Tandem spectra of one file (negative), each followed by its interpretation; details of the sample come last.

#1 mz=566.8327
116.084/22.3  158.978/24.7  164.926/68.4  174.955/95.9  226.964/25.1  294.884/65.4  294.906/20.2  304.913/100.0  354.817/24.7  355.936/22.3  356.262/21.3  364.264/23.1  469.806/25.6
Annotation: Reads as inorganic or metal-containing ion. Retention 10.8 min. Collision energy 35.

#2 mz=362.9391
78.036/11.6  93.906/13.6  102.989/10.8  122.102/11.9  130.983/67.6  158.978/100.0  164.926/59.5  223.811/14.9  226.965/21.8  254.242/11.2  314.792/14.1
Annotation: Reads as inorganic or metal-containing ion. Retention 10.8 min. Collision energy 35.

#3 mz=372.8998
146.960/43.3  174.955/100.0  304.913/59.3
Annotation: Reads as inorganic or metal-containing ion. Retention 10.8 min. Collision energy 35.

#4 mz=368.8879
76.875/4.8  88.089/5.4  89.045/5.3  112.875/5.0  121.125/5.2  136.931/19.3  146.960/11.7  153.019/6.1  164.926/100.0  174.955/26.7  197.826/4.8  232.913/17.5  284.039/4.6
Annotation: Reads as inorganic or metal-containing ion. The spectrum may be mixed. Retention 10.8 min. Collision energy 35.

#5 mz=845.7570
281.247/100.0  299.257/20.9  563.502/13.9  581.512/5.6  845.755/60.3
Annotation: Best ion formula, uncertain: C54H101O6-. Retention 10.9 min. Collision energy 35.
Peak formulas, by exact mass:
- 281.247 C18H33O2-
- 299.257 C18H35O3-
- 563.502 C36H67O4-
- 581.512 C36H69O5-
- 845.755 precursor

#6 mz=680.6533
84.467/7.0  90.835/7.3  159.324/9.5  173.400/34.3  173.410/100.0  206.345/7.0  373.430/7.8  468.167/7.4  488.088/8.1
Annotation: Best ion formula, uncertain: C43H86NO4-. Another ion of the same compound would help confirm this. Some main peaks are unassigned, so the spectrum may be mixed. Retention 10.9 min. Collision energy 35.

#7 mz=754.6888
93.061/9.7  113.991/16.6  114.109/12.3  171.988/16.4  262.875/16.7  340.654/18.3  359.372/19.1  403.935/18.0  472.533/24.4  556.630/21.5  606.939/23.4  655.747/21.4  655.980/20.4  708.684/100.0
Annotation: Best ion formula, uncertain: C46H92NO6-. The spectrum may be mixed. Retention 10.9 min. Collision energy 35.

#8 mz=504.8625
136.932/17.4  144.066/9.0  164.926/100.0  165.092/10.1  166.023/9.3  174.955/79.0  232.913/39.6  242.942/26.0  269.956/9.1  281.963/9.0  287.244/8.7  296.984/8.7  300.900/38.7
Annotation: Reads as inorganic or metal-containing ion. Retention 10.9 min. Collision energy 35.

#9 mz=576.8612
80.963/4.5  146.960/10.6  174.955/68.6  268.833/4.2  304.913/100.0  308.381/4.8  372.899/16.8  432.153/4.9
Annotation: Reads as inorganic or metal-containing ion. Retention 11.0 min. Collision energy 35.

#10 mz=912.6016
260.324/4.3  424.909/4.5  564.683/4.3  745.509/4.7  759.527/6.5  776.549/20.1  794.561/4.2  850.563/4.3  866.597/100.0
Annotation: Best ion formula, uncertain: C49H87NO12P-. Another ion of the same compound would help confirm this. Retention 11.0 min. Collision energy 35.

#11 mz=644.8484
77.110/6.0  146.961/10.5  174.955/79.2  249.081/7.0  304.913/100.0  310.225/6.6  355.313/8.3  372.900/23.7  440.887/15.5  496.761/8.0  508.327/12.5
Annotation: Reads as inorganic or metal-containing ion. Retention 11.0 min. Collision energy 35.

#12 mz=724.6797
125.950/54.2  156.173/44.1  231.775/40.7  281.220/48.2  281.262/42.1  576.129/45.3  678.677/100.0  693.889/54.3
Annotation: Best ion formula, uncertain: C45H90NO5-. Some main peaks are unassigned, so the spectrum may be mixed. Retention 11.1 min. Collision energy 35.

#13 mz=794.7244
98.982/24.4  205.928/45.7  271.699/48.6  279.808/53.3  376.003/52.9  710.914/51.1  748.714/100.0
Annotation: A weak lead: Cer 48:1;O3, C48H95NO4, [M+HCOO]-. Some main peaks are unassigned, so the spectrum may be mixed. Retention 11.1 min. Collision energy 35.

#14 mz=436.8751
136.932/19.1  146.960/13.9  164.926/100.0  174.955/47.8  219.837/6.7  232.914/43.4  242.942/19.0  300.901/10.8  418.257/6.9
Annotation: Reads as inorganic or metal-containing ion. Retention 11.1 min. Collision energy 35.

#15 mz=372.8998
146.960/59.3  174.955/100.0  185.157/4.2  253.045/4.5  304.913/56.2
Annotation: Reads as inorganic or metal-containing ion. Retention 11.1 min. Collision energy 35.

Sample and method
Source: Homo sapiens
MS platform: Obitrap ID-X Tribrid
Sample: material: tibial bone; method: HILIC, negative ESI, metabolomics; time: 790 days post-mortem; clinical group: deceased body donor; decomposition stage: Skeletonised
Title: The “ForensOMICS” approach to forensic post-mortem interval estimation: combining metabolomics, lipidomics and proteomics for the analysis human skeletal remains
